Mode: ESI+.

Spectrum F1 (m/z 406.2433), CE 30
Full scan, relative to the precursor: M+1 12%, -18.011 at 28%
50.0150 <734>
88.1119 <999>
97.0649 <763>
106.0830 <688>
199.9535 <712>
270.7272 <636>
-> Ion formula probably C19H36NO8+. A better scan would help confirm this. RT 4.8 min.
Peak assignments: m/z 50.0150 C4H2+•; m/z 88.1119 C5H14N+; m/z 97.0649 C6H9O+

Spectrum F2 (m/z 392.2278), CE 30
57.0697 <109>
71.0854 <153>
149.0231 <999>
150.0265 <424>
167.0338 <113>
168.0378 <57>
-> Ion formula probably C18H34NO8+. This spectrum alone may not be enough to confirm it. The spectrum may be mixed. RT 4.8 min.
Peak assignments: m/z 57.0697 C4H9+; m/z 71.0854 C5H11+; m/z 149.0231 C8H5O3+; m/z 167.0338 C8H7O4+

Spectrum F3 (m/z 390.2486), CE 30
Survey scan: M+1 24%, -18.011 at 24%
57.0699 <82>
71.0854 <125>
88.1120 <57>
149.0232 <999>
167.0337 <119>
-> Low-mass fragments fit 88.1120 C5H14N+, 71.0854 C5H11+, 57.0699 C4H9+. RT 4.8 min.

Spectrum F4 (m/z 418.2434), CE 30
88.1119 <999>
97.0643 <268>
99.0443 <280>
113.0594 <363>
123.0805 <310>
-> Ion formula probably C20H36NO8+. The spectrum may be mixed. RT 4.8 min.
Peak assignments: m/z 88.1119 C5H14N+; m/z 97.0643 C6H9O+; m/z 99.0443 C5H7O2+; m/z 113.0594 C6H9O2+; m/z 123.0805 C8H11O+

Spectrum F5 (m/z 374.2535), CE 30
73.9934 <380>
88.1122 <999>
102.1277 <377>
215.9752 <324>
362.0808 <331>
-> Ion formula probably C19H36NO6+. The spectrum may be mixed. RT 4.8 min.
Peak assignments: m/z 88.1122 C5H14N+; m/z 102.1277 C6H16N+

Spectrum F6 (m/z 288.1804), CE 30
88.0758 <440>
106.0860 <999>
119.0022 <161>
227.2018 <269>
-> Ion formula C14H26NO5+; adduct and structure open. A better scan would help confirm this. The spectrum may be mixed. RT 4.8 min.
Peak assignments: m/z 88.0758 C4H10NO+; m/z 106.0860 C4H12NO2+
Structure candidates for C14H25NO5 [M+H]+, most likely first: O=C(O)CC1(CC(=O)N(CCO)CCO)CCCCC1, p=28%; not listed, p=72%

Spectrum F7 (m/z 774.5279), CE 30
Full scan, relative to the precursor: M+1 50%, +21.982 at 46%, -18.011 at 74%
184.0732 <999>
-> Tentatively the lipid PS 35:2 (C41H76NO10P, [M+H]+). RT 4.8 min.
Peak assignments: m/z 184.0732 C5H15NO4P+

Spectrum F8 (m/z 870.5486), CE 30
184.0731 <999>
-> Likely formula C46H80NO12P ([M+H]+, ion C46H81NO12P+). Likely class: Glycerophospholipids. The spectrum may be mixed. RT 4.8 min.
Peak assignments: m/z 184.0731 C5H15NO4P+

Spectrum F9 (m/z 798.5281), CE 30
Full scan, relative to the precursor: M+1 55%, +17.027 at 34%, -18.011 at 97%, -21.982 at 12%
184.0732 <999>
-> Likely formula C43H76NO10P ([M+H]+, ion C43H77NO10P+). RT 4.8 min.
Peak assignments: m/z 184.0732 C5H15NO4P+
Structure candidates for C43H76NO10P [M+H]+, most likely first: CCCCCCCCCCCCCCC(=O)OCC(COP(=O)([O-])OCC[N+](C)(C)C)OC(=O)CCCC=CCC1C=CC(=O)C1C=CC(O)CCCCC, p=15%; CCCCCCCCCCCCCCC(=O)OC(COC(=O)CCCC=CCC1C=CC(=O)C1C=CC(O)CCCCC)COP(=O)([O-])OCC[N+](C)(C)C, p=7%; not listed, p=78%

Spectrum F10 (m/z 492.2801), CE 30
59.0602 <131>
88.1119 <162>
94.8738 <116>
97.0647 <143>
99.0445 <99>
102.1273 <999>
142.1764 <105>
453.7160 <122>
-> Low-mass fragments fit 102.1273 C6H16N+, 97.0647 C6H9O+, 88.1119 C5H14N+, 59.0602 C2H7N2+. The spectrum may be mixed. RT 4.8 min.

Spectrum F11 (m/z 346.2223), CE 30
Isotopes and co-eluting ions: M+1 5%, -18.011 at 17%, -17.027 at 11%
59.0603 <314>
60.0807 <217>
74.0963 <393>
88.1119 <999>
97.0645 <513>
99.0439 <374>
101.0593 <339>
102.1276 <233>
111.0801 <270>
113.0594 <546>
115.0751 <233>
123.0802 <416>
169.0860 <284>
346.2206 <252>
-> Ion formula probably C17H32NO6+. A better scan would help confirm this. RT 4.8 min.
Peak assignments: m/z 60.0807 C3H10N+; m/z 74.0963 C4H12N+; m/z 88.1119 C5H14N+; m/z 97.0645 C6H9O+; m/z 99.0439 C5H7O2+; m/z 101.0593 C5H9O2+; m/z 102.1276 C6H16N+; m/z 111.0801 C7H11O+; m/z 113.0594 C6H9O2+; m/z 115.0751 C6H11O2+; m/z 123.0802 C8H11O+; m/z 169.0860 C9H13O3+; m/z 346.2206 C17H32NO6+ precursor

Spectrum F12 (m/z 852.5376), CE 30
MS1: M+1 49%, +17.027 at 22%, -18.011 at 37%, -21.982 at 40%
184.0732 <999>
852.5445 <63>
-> Ion formula probably C46H79NO11P+. RT 4.8 min.
Peak assignments: m/z 184.0732 C5H15NO4P+; m/z 852.5445 C46H79NO11P+ precursor

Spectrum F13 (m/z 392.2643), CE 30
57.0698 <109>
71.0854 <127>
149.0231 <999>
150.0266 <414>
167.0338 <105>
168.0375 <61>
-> Ion formula probably C19H38NO7+. This ion alone may not settle the call. The spectrum may be mixed. RT 4.8 min.
Peak assignments: m/z 57.0698 C4H9+; m/z 71.0854 C5H11+; m/z 149.0231 C8H5O3+; m/z 167.0338 C8H7O4+

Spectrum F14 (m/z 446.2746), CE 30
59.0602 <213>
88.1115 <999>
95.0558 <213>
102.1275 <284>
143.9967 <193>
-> Low-mass fragments fit 102.1275 C6H16N+, 88.1115 C5H14N+, 59.0602 C2H7N2+. The spectrum may be mixed. RT 4.8 min.

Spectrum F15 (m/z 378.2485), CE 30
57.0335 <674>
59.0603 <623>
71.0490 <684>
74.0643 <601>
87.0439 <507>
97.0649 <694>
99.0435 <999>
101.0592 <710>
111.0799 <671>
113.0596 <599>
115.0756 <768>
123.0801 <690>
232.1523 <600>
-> Ion formula probably C18H36NO7+. The spectrum may be mixed. RT 4.8 min.
Peak assignments: m/z 57.0335 C3H5O+; m/z 71.0490 C4H7O+; m/z 87.0439 C4H7O2+; m/z 97.0649 C6H9O+; m/z 99.0435 C5H7O2+; m/z 101.0592 C5H9O2+; m/z 111.0799 C7H11O+; m/z 113.0596 C6H9O2+; m/z 115.0756 C6H11O2+; m/z 123.0801 C8H11O+

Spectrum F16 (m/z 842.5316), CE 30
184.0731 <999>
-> Ion formula probably C46H78NNaO9P+. This ion alone may not settle the call. The spectrum may be mixed. RT 4.8 min.

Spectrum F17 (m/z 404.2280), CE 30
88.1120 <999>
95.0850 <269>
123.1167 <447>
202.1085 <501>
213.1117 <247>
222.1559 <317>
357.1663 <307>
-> Low-mass fragments fit 123.1167 C9H15+, 95.0850 C7H11+, 88.1120 C5H14N+. The spectrum may be mixed. RT 4.8 min.

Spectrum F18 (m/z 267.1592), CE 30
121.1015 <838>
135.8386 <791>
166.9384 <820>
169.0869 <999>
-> Ion formula C15H23O4+; adduct and structure open. A better scan would help confirm this. The spectrum may be mixed. RT 4.8 min.

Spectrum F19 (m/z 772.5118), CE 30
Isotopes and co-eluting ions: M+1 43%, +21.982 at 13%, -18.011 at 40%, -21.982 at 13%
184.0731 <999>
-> Tentatively the lipid PS 35:3 (C41H74NO10P, [M+H]+). A better scan would help confirm this. RT 4.8 min.
Peak assignments: m/z 184.0731 C5H15NO4P+

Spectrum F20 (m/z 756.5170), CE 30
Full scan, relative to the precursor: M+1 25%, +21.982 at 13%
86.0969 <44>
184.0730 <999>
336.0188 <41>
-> Tentatively the lipid PS O-35:4 (C41H74NO9P, [M+H]+). RT 4.8 min.
Peak assignments: m/z 86.0969 C5H12N+; m/z 184.0730 C5H15NO4P+

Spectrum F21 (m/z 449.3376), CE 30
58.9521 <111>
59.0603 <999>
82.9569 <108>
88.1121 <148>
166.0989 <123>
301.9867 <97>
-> Ion formula probably C26H45N2O4+. A better scan would help confirm this. The spectrum may be mixed. RT 4.8 min.
Peak assignments: m/z 59.0603 C2H7N2+; m/z 88.1121 C5H14N+; m/z 166.0989 C10H14O2+•

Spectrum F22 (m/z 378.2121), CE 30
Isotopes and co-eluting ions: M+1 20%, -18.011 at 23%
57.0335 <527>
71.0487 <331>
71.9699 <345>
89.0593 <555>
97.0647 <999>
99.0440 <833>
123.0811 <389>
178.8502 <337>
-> Likely formula C17H28O8 ([M+NH4]+, ion C17H32NO8+). A better scan would help confirm this. RT 4.8 min.
Peak assignments: m/z 57.0335 C3H5O+; m/z 71.0487 C4H7O+; m/z 89.0593 C4H9O2+; m/z 97.0647 C6H9O+; m/z 99.0440 C5H7O2+; m/z 123.0811 C8H11O+
Structure candidates for C17H28O8 [M+NH4]+, most likely first: C(OCC(COCC1CO1)(COCC1CO1)COCC1CO1)C1CO1, p=34%; CCC(=O)OCC(COC(=O)CC)(COC(=O)CC)COC(=O)CC, p=5%; not listed, p=61%

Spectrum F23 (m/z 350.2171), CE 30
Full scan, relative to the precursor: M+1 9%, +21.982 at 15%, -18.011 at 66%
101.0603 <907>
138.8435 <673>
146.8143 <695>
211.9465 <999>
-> Ion formula probably C16H32NO7+. A better scan would help confirm this. Much of the strong signal is not assigned to this ion. RT 4.8 min.

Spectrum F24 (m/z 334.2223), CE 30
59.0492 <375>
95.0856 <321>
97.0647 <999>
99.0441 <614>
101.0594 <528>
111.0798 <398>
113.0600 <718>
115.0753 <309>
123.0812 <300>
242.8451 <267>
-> Likely formula C16H28O6 ([M+NH4]+, ion C16H32NO6+). The spectrum may be mixed. RT 4.8 min.
Peak assignments: m/z 59.0492 C3H7O+; m/z 95.0856 C7H11+; m/z 97.0647 C6H9O+; m/z 99.0441 C5H7O2+; m/z 101.0594 C5H9O2+; m/z 111.0798 C7H11O+; m/z 113.0600 C6H9O2+; m/z 115.0753 C6H11O2+

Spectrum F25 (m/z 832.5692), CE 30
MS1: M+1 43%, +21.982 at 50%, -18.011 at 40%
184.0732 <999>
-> Ion formula probably C44H83NO11P+. RT 4.8 min.
Peak assignments: m/z 184.0732 C5H15NO4P+
Structure candidates for C44H82NO11P [M+H]+, most likely first: p-isopgf2-pc, CCCCCCCCCCCCCCCC(=O)OCC(COP(=O)([O-])OCC[N+](C)(C)C)OC(=O)CCCC=CCC1C(O)CC(O)C1C=CC(O)CCCCC, p=10%; CCCCCCCCCCCCCCCC(=O)OC(COC(=O)CCCCCCC1C(O)CC(=O)C1C=CC(O)CCCCC)COP(=O)([O-])OCC[N+](C)(C)C, p=3%; not listed, p=87%

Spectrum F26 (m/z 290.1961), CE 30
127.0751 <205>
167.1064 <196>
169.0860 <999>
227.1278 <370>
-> Ion formula probably C14H28NO5+. A better scan would help confirm this. Much of the strong signal is not assigned to this ion. The spectrum may be mixed. RT 4.8 min.

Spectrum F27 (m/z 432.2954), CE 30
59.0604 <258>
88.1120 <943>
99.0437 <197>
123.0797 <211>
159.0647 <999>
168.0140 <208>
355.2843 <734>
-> Candidate ion formulas, none certain: C22H42NO7+ (score 0.90, explains 79%). Assuming C22H42NO7+: fragment formulas: 355.2843 C21H39O4+, 168.0140 C3H6NO7+, 159.0647 C7H11O4+, 123.0797 C8H11O+, 99.0437 C5H7O2+. The spectrum may be mixed. RT 4.8 min.

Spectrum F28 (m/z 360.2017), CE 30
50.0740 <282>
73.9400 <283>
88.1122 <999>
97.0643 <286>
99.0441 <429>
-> Ion formula probably C17H30NO7+. This ion alone may not settle the call. The spectrum may be mixed. RT 4.8 min.
Peak assignments: m/z 88.1122 C5H14N+; m/z 97.0643 C6H9O+; m/z 99.0441 C5H7O2+

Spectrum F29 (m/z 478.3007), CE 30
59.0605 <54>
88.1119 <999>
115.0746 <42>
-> Low-mass fragments fit 88.1119 C5H14N+, 59.0605 C2H7N2+. The spectrum may be mixed. RT 4.8 min.

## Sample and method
Source: Caenorhabditis elegans
Mass spectrometer: Thermo Orbitrap ID-X Tribrid
Sample metadata: genotype: osm-8(dr170) mutant; time: day 1 adult; material: whole worms (day 1 adults); medium: NGM plates with OP50, 51 mM NaCl; method: positive mode lipidomics, C18; chromatography: Reversed phase; Thermo Accucore Vanquish C18+ UHPLC (100 x 2.1mm, 1.5um)
Data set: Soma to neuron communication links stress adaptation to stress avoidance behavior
